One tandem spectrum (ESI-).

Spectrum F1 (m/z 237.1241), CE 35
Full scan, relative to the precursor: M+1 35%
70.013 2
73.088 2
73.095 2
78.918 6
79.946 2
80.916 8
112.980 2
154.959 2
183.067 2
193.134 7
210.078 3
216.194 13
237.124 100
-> Likely inorganic or metal-containing ion. This scan alone may not settle the call. (p = 0.78). Eluted at 9.0 min.

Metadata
MS platform: Q Exactive
Preparation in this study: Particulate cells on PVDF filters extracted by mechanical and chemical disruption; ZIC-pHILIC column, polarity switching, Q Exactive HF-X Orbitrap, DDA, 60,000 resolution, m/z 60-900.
Treatment: 13C7,15N-labelled homarine
Setting: Puget Sound seawater, 8 m depth, summer
Material: marine particulate matter on filter
Time: 24 hours
Method: HILIC negative mode DDA
Dose: 90 nM
Latitude and longitude as deposited: 48.15 N, 123.01 W
Study: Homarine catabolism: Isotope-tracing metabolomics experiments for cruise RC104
